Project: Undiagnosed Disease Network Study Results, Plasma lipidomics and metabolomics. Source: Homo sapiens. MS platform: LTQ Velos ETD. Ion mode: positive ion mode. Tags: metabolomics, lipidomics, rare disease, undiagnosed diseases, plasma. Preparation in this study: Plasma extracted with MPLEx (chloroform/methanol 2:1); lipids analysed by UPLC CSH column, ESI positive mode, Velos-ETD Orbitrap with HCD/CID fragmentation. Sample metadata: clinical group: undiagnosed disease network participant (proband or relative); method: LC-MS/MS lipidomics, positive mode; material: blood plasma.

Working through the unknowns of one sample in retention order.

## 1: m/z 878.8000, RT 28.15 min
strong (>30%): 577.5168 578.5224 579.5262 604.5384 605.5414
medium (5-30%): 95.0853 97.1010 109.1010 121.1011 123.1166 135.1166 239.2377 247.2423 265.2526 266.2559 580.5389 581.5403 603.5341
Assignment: Low-mass fragments fit 135.1166 C10H15+, 123.1166 C9H15+, 121.1011 C9H13+, 109.1010 C8H13+, 97.1010 C7H13+, 95.0853 C7H11+.

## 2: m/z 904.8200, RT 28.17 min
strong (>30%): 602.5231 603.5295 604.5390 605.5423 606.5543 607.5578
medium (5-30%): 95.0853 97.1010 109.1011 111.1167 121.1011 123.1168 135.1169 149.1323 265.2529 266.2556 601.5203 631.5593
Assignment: Ion formula probably C57H108NO6+. The selected precursor is its M+2 isotope peak.

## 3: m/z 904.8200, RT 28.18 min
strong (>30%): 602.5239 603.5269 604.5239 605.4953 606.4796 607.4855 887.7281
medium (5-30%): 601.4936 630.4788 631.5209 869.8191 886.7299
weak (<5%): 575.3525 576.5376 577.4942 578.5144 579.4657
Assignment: Composition C57H108NO6+; not identified further. The selected precursor is its M+2 isotope peak.

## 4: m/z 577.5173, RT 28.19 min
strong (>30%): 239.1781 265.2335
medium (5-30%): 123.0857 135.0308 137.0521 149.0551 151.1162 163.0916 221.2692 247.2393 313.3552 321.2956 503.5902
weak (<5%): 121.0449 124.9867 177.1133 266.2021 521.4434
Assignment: Ion formula probably C37H69O4+. This scan alone may not settle the call. Some main peaks are unassigned, so the spectrum may be mixed.

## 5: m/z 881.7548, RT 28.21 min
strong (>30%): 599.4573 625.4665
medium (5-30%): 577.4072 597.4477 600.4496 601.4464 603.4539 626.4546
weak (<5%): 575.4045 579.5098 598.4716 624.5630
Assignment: Composition C55H102NaO6+; not identified further. This scan alone may not settle the call. Some main peaks are unassigned, so the spectrum may be mixed.

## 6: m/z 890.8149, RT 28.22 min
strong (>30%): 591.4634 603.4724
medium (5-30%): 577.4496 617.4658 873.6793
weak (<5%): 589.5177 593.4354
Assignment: Composition C56H108NO6+; not identified further. This scan alone may not settle the call. Some main peaks are unassigned, so the spectrum may be mixed.

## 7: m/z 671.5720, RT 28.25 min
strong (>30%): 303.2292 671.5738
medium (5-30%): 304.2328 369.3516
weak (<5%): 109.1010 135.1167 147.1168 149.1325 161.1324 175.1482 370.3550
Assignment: Tentatively the lipid CE 18:2 (C45H76O2, [M+Na]+). (p = 0.58).
Peak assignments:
m/z 147.1168 C11H15+
m/z 161.1324 C12H17+
m/z 303.2292 C18H32NaO2+
m/z 369.3516 C27H45+
m/z 671.5738 precursor

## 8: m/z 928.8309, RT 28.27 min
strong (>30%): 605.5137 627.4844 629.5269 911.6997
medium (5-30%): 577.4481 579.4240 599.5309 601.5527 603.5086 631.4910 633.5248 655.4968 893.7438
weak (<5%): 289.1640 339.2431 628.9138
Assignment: Ion formula probably C59H110NO6+. Some main peaks are unassigned, so the spectrum may be mixed.

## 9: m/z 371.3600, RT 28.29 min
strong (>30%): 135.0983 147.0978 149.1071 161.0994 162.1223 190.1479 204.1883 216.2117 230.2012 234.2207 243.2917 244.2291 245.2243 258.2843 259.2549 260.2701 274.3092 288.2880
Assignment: Low-mass fragments fit 149.1071 C9H13N2+.

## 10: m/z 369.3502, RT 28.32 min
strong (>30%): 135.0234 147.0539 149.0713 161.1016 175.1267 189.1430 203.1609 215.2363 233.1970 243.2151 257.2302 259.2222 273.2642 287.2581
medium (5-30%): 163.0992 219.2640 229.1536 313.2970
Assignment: Ion formula probably C27H45+. This scan alone may not settle the call. Some main peaks are unassigned, so the spectrum may be mixed.

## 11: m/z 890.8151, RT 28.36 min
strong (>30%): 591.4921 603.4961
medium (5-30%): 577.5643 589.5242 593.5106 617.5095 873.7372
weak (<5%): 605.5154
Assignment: Composition C56H108NO6+; not identified further. This scan alone may not settle the call. Some main peaks are unassigned, so the spectrum may be mixed.

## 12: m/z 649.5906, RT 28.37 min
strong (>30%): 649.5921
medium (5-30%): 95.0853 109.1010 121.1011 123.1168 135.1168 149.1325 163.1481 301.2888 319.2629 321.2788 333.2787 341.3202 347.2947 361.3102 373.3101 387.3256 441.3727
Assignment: Tentatively the lipid CE 18:2 (C45H76O2, [M+H]+). (p = 0.51).
Peak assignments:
m/z 95.0853 C7H11+
m/z 109.1010 C8H13+
m/z 121.1011 C9H13+
m/z 123.1168 C9H15+
m/z 135.1168 C10H15+
m/z 149.1325 C11H17+
m/z 163.1481 C12H19+
m/z 301.2888 C22H37+
m/z 319.2629 C21H35O2+
m/z 321.2788 C21H37O2+
m/z 333.2787 C22H37O2+
m/z 341.3202 C25H41+
m/z 347.2947 C23H39O2+
m/z 361.3102 C24H41O2+
m/z 373.3101 C25H41O2+
m/z 387.3256 C26H43O2+
m/z 441.3727 C30H49O2+
m/z 649.5921 precursor

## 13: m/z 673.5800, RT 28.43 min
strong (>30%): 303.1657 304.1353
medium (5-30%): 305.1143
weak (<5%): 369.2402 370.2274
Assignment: Ion formula probably C45H76NaO2+. The selected precursor is its M+2 isotope peak.

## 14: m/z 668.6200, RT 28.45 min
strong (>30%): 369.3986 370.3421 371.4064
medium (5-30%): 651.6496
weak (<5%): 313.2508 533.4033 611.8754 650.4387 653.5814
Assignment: Ion formula probably C41H82NO5+. This scan alone may not settle the call.

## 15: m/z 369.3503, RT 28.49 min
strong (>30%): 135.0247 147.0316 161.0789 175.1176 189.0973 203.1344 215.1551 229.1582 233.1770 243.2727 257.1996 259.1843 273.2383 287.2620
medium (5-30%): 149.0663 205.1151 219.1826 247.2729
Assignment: Composition C27H45+; not identified further. This scan alone may not settle the call. Some main peaks are unassigned, so the spectrum may be mixed.
